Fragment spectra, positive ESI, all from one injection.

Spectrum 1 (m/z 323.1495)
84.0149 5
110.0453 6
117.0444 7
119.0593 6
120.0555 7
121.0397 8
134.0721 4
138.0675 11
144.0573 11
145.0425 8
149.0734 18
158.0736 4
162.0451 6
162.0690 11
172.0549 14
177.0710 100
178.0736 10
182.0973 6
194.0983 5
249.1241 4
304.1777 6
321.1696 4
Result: Best ion formula, uncertain: C17H23O6+. This scan alone may not settle the call. tR 176 s.

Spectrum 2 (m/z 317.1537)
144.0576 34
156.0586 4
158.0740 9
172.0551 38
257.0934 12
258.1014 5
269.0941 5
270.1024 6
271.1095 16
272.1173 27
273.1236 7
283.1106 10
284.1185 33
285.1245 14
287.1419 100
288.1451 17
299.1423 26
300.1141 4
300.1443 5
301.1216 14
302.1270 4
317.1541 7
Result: Neutral losses: H2O to 299.1423, CH2O to 287.1419. tR 230 s.

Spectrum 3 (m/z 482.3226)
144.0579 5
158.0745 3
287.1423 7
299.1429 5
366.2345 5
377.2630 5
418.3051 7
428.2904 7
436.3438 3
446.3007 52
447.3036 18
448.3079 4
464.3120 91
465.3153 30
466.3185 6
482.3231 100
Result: Neutral losses: H2O to 464.3120, 2 H2O to 446.3007. tR 226 s.

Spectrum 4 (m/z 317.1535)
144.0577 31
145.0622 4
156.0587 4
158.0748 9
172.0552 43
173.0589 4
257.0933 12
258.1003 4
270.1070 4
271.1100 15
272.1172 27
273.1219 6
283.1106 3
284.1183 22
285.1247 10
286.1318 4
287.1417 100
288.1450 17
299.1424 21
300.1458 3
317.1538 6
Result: Neutral losses: H2O to 299.1424, CH2O to 287.1417, C2H6O to 271.1100. tR 204 s.

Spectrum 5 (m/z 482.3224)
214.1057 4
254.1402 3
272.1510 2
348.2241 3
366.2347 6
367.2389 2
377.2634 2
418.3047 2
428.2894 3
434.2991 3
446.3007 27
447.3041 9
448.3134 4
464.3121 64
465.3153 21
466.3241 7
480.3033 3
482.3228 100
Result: Neutral losses: H2O to 464.3121, 2 H2O to 446.3007. tR 224 s.

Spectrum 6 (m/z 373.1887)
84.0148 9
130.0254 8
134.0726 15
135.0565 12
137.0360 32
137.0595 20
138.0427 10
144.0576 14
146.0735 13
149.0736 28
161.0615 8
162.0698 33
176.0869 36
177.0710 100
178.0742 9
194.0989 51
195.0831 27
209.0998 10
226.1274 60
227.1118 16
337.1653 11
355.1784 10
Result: Neutral losses: 2 H2O to 337.1653. tR 190 s.

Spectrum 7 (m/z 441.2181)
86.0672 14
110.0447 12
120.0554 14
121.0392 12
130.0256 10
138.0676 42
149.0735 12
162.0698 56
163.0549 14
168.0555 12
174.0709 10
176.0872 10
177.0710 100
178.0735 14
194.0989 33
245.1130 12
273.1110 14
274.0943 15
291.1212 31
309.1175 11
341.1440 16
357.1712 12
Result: Small ions: 168.0555 C10H6N3+, 120.0554 C6H6N3+. tR 151 s.

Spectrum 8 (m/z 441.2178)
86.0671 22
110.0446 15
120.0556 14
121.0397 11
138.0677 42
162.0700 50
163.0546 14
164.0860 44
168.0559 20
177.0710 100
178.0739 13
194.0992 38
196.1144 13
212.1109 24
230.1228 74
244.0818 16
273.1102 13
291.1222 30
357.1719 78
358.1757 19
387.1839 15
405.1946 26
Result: Neutral losses: 2 H2O to 405.1946, 3 H2O to 387.1839. Small ions: 120.0556 C6H6N3+. tR 153 s.

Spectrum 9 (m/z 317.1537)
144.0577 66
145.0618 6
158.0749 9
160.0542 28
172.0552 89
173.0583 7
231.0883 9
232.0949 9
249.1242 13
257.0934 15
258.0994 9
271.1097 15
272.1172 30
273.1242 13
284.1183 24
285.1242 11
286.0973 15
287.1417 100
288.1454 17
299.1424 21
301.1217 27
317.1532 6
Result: Neutral losses: H2O to 299.1424, CH2O to 287.1417. tR 205 s.

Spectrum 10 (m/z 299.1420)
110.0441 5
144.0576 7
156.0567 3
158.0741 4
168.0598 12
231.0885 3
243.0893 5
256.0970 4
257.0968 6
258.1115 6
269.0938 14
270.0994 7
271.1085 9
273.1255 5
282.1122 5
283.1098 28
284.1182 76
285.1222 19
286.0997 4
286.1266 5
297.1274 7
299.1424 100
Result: Ranked ion formulas (unconfirmed): C15H24O4P+ (score 0.34, explains 46%); C14H23N2O3S+ (score 0.14, explains 49%). tR 207 s.

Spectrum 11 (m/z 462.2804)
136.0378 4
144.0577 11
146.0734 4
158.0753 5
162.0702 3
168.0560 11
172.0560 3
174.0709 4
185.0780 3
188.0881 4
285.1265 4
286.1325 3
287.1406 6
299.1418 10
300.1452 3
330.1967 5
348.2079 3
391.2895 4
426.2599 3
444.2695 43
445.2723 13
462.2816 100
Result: Neutral losses: H2O to 444.2695. tR 215 s.

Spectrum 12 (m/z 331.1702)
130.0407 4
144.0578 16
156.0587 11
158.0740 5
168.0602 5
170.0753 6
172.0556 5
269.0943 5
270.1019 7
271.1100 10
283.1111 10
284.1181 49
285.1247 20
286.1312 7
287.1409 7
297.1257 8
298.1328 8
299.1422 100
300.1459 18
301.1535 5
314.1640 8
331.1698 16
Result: Best ion formula, uncertain: C23H23O2+. (p = 0.51). tR 219 s.
Peak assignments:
283.1111 C21H15O+ (C2H8O lost)
284.1181 C21H16O+•
299.1422 C22H19O+ (CH4O lost)
331.1698 C23H23O2+ (precursor)

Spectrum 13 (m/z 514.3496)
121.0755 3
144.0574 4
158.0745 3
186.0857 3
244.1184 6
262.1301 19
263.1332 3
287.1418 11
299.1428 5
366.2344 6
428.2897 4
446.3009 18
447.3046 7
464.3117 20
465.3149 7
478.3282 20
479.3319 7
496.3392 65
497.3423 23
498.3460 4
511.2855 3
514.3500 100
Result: Neutral losses: H2O to 496.3392, 2 H2O to 478.3282. Small ions: 121.0755 C7H9N2+. tR 222 s.

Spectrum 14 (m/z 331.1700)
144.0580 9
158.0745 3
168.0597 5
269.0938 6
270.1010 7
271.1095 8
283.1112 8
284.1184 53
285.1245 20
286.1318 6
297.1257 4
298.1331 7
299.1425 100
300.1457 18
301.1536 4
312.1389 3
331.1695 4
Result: Best ion formula, uncertain: C23H23O2+. (p = 0.51). tR 212 s.
Peak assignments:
283.1112 C21H15O+ (C2H8O lost)
284.1184 C21H16O+•
299.1425 C22H19O+ (CH4O lost)
331.1695 C23H23O2+ (precursor)

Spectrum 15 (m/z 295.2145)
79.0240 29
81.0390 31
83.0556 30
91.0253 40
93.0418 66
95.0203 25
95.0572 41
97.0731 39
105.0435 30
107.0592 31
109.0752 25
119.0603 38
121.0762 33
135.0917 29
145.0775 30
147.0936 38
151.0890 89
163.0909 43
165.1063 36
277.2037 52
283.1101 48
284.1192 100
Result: Neutral losses: H2O to 277.2037. Small ions: 135.0917 C8H11N2+, 121.0762 C7H9N2+, 119.0603 C7H7N2+, 109.0752 C6H9N2+. tR 229 s.

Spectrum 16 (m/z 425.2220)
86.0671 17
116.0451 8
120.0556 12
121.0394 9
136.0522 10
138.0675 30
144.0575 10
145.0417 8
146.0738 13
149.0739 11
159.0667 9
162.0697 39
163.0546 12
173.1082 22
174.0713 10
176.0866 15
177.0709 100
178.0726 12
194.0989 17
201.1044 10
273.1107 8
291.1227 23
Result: Small ions: 120.0556 C6H6N3+. tR 176 s.

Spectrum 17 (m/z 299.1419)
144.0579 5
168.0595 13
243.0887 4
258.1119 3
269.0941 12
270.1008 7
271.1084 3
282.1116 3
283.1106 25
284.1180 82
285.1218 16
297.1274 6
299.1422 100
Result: Ranked ion formulas (unconfirmed): C15H24O4P+ (score 0.44, explains 46%); C14H23N2O3S+ (score 0.29, explains 55%). tR 203 s.

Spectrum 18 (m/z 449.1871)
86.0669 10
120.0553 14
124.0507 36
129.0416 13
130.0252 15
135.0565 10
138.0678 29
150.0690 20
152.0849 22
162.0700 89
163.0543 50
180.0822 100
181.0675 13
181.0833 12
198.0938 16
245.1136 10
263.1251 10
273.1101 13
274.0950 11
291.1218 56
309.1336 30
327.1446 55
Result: Ranked ion formulas (unconfirmed): C21H29N4O5S+ (score 0.09, explains 90%). Small ions: 120.0553 C6H6N3+. tR 152 s.

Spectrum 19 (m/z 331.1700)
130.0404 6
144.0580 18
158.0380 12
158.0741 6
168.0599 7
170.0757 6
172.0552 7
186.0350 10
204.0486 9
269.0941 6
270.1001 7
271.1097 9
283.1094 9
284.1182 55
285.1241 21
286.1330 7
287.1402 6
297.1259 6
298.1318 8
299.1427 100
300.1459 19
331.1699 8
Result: Best ion formula, uncertain: C23H23O2+. (p = 0.51). tR 216 s.
Peak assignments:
284.1182 C21H16O+•
297.1259 C22H17O+ (CH6O lost)
299.1427 C22H19O+ (CH4O lost)
331.1699 C23H23O2+ (precursor)

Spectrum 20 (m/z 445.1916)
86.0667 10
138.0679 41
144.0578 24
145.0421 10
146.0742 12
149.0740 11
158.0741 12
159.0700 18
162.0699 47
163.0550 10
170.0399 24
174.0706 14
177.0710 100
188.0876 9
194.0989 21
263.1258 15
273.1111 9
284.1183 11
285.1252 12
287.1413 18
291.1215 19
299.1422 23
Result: Small ions: 163.0550 C13H7+. tR 196 s.

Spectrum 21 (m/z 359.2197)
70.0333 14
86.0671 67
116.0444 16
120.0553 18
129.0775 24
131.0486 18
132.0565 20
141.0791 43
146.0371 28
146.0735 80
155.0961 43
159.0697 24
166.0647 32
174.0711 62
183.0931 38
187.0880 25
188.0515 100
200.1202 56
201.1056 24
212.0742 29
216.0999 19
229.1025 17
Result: Small ions: 120.0553 C6H6N3+. tR 160 s.

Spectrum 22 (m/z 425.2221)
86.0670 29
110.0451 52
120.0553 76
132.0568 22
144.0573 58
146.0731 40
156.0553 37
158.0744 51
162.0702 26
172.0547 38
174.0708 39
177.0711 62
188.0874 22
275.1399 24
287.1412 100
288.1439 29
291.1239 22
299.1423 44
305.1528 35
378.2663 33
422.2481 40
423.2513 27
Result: Small ions: 156.0553 C9H6N3+, 120.0553 C6H6N3+. tR 195 s.

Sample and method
Study organism: Several mushrooms species
Mass spectrometer: impact HD
This injection: material: mushroom fruiting body tissue; setting: wild collected, mushroom festival, rural; extract: methanol
Study: Mount Pisgah Mushrooms 2019 Samples
Keywords: Mushrooms, Mount Pisgah
